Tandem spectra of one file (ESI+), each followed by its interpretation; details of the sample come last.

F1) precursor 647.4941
[73.0470, 1000] | [87.0431, 312] (C4H7O2+) | [173.1308, 310] | [266.1717, 409] (C13H25NNaO3+) | [311.2931, 582] (C20H39O2+) | [312.2961, 742] | [335.1949, 482] | [336.1966, 474] | [382.3317, 649] (C23H44NO3+) | [647.4963, 906] (precursor)
Identity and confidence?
C36H68N2NaO6+; most likely C36H68N2O6 as [M+Na]+. No structure assigned. This scan alone may not settle the call. Confidence 0.71. Elutes at 16.4 min.

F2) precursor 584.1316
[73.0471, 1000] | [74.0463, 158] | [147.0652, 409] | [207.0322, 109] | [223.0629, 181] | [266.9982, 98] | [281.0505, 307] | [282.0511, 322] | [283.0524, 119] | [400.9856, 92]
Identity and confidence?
Likely siloxane background ion. Confidence 0.95. Elutes at 16.5 min.

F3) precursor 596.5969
[57.0698, 121] (C4H9+) | [71.0846, 79] (C5H11+) | [109.1001, 133] (C8H13+) | [207.0318, 118] | [283.2628, 1000] (C18H35O2+) | [311.2922, 270] (C20H39O2+) | [312.3245, 279] (C20H42NO+) | [340.3571, 938] (C22H46NO+) | [341.3627, 239] | [596.5974, 151] (precursor)
What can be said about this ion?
Ion formula probably C38H78NO3+. Confidence 0.59. Elutes at 16.6 min.

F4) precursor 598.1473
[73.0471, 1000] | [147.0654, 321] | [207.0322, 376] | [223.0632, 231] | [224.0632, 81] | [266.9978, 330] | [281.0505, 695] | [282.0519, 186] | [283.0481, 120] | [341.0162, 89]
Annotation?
Likely siloxane background ion. Confidence 0.95. Elutes at 17.0 min.

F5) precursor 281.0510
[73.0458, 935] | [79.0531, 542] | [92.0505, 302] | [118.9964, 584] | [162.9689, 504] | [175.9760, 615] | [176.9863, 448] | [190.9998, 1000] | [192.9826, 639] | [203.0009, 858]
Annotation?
Formula: undetermined. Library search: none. Elutes at 17.0 min.

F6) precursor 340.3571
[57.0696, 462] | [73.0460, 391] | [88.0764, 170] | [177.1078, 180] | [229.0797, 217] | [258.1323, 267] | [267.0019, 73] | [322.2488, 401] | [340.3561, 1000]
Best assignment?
Ion formula probably C22H46NO+. Elutes at 17.2 min.

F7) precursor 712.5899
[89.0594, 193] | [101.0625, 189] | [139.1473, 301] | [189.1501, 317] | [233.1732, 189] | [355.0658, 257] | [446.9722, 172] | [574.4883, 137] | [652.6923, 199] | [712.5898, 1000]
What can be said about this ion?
Ion formula probably C38H82NO10+. This scan alone may not settle the call. Elutes at 17.3 min.

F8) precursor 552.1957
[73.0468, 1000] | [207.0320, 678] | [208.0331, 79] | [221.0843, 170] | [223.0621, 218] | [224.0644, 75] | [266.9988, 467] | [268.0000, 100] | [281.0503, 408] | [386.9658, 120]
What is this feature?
Likely siloxane background ion. Confidence 0.95. Elutes at 17.5 min.

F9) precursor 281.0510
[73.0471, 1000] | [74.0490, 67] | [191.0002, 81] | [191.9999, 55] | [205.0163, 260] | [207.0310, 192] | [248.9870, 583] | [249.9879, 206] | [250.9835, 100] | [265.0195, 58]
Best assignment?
Likely siloxane background ion. Confidence 0.95. Elutes at 17.5 min.

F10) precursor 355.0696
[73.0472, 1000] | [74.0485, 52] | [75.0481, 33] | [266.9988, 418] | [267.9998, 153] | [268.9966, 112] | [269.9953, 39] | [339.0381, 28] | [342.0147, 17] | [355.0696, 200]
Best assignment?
Likely siloxane background ion. Confidence 0.95. Elutes at 17.7 min.

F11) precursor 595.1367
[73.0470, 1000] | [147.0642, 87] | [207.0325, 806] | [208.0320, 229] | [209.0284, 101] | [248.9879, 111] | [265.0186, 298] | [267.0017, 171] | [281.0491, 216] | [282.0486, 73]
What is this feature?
Likely siloxane background ion. This scan alone may not settle the call. Confidence 0.93. Elutes at 17.7 min.

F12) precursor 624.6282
[57.0703, 79] (C4H9+) | [102.0921, 59] (C5H12NO+) | [311.2939, 909] (C20H39O2+) | [312.2981, 225] | [313.3017, 42] | [340.3575, 1000] (C22H46NO+) | [341.3607, 294] | [342.3641, 41] | [358.3690, 50] (C22H48NO2+) | [624.6292, 229] (precursor)
What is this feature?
Likely 2-[2-hydroxyethyl(octadecyl)amino]ethyl octadecanoate, CCCCCCCCCCCCCCCCCCN(CCO)CCOC(=O)CCCCCCCCCCCCCCCCC or a close isomer (C40H81NO3, [M+H]+). Class: Fatty Acyls. Confidence 0.71. Elutes at 17.7 min.
Chance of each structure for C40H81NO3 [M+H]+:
- 2-[2-hydroxyethyl(octadecyl)amino]ethyl octadecanoate, CCCCCCCCCCCCCCCCCCN(CCO)CCOC(=O)CCCCCCCCCCCCCCCCC: 0.71
- other: 0.29

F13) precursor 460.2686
[91.0395, 40] (C3H7O3+) | [119.0844, 1000] (C9H11+) | [120.0872, 79] | [129.0537, 139] (C6H9O3+) | [133.0621, 122] | [135.0789, 160] | [174.1045, 59] | [281.1389, 76] (C15H21O5+ (loss of C11H17NO)) | [296.1161, 43] | [319.1389, 89]
Which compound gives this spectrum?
Composition C26H38NO6+; not identified further. This scan alone may not settle the call. Confidence 0.97. Elutes at 17.8 min.

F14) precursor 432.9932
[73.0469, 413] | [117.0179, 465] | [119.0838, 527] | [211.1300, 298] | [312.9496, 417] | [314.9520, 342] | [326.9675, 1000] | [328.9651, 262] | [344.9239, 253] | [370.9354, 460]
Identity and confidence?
Likely inorganic or metal-containing ion. Confidence 0.65. Elutes at 18.0 min.

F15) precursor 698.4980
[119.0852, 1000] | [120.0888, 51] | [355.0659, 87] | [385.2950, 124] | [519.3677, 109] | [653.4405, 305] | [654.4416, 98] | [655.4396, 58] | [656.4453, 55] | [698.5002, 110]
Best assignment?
Precursor loses C2H7N to 653.4405. By mass alone: 119.0852 C9H11+. Formula: undetermined. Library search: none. Elutes at 18.1 min.

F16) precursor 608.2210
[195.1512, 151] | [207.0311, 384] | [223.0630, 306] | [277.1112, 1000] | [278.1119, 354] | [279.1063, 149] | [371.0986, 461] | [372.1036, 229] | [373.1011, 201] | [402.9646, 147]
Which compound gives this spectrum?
Likely siloxane background ion. This scan alone may not settle the call. Confidence 0.93. Elutes at 18.3 min.

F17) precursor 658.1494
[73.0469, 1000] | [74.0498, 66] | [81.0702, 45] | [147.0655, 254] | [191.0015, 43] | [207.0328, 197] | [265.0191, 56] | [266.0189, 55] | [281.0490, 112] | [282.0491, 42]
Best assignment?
Likely siloxane background ion. Confidence 0.95. Elutes at 18.4 min.

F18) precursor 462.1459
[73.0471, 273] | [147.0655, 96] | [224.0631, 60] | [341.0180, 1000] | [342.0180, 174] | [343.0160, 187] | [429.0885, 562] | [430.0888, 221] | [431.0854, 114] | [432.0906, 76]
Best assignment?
Likely siloxane background ion. Confidence 0.95. Elutes at 18.5 min.

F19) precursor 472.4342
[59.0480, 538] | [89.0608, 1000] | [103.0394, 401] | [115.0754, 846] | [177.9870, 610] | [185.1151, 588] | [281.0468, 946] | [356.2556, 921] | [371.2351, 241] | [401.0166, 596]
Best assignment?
By mass alone: 115.0754 C6H11O2+, 103.0394 C4H7O3+. Formula: undetermined. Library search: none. Elutes at 18.6 min.

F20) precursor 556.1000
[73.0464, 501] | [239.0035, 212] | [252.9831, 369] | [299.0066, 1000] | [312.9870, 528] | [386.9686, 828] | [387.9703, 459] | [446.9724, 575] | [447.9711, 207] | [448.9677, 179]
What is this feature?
Likely inorganic or metal-containing ion. Confidence 0.80. Elutes at 18.6 min.

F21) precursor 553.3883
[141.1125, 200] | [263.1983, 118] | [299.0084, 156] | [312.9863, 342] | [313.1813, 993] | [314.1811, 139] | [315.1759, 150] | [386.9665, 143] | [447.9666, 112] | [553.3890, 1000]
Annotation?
Ion formula probably C30H58NaO5S+. This scan alone may not settle the call. Elutes at 18.8 min.

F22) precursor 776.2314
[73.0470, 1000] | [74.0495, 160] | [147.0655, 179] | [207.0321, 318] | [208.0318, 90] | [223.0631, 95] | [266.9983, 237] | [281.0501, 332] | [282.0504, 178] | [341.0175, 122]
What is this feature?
Likely siloxane background ion. Confidence 0.95. Elutes at 18.9 min.

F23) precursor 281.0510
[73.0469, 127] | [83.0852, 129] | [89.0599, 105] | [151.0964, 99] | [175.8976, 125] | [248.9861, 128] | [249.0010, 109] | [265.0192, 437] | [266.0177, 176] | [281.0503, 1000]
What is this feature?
By mass alone: 89.0599 C4H9O2+. Commonly read as 89.0599 (polyethylene glycol unit), though other structures fit. Formula: undetermined. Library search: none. Elutes at 19.2 min.

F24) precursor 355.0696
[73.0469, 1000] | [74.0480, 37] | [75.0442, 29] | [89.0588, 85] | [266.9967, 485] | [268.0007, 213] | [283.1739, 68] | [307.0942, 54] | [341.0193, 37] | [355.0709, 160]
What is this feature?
Likely siloxane background ion. Confidence 0.95. Elutes at 19.2 min.

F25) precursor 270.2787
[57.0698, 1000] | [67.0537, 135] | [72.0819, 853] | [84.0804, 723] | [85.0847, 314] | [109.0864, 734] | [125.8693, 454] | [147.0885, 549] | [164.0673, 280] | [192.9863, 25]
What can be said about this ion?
Ion formula probably C17H36NO+. Elutes at 19.4 min.

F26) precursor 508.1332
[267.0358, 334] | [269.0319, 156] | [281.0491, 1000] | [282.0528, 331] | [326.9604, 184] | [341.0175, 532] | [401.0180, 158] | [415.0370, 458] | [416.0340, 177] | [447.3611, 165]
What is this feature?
Likely siloxane background ion. This scan alone may not settle the call. Confidence 0.93. Elutes at 19.6 min.

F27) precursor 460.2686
[119.0529, 110] | [119.0853, 1000] (C9H11+) | [127.0390, 121] | [135.0800, 226] (C9H11O+) | [145.0998, 101] | [169.1948, 108] (C12H25+) | [236.1657, 66] | [247.0983, 89] (C15H11N4+) | [402.2031, 161] (C24H26N4O2+•) | [415.2110, 97] (C25H27N4O2+ (loss of C2H7N))
Which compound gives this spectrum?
Ion formula probably C27H34N5O2+. This scan alone may not settle the call. Confidence 0.82. Elutes at 19.6 min.

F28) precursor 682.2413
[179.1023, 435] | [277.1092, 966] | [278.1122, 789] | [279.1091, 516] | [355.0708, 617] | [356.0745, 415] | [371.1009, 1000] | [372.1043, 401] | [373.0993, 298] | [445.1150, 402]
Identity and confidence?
Likely siloxane background ion. This scan alone may not settle the call. Confidence 0.93. Elutes at 19.7 min.

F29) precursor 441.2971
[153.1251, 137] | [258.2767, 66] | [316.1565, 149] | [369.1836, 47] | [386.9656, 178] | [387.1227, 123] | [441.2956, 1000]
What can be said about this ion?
Composition C26H42NaO4+; not identified further. This ion alone may not settle the call. Elutes at 19.8 min.

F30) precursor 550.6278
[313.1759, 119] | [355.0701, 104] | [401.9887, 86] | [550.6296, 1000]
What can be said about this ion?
Ion formula probably C38H80N+. Elutes at 19.8 min.

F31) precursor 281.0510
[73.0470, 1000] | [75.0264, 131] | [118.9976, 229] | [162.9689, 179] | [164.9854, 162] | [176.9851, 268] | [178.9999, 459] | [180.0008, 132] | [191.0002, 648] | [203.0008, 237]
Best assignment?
Likely siloxane background ion. This scan alone may not settle the call. Confidence 0.93. Elutes at 20.0 min.

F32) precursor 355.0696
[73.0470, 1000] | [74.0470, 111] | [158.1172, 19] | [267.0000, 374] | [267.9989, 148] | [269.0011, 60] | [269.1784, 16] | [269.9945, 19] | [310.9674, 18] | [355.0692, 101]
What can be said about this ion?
Likely siloxane background ion. Confidence 0.95. Elutes at 20.2 min.

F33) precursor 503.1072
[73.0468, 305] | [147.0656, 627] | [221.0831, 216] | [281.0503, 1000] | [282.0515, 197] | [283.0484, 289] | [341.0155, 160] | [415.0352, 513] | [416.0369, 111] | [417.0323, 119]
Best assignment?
Likely siloxane background ion. Confidence 0.95. Elutes at 20.5 min.

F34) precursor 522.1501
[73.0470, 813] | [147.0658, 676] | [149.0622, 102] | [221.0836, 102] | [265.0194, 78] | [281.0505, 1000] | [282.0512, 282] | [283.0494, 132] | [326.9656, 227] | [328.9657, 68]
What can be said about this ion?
Likely siloxane background ion. Confidence 0.95. Elutes at 20.5 min.

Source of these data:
MS platform: 6545 Q-TOF LC/MS
Run details: run type: blank
Dataset: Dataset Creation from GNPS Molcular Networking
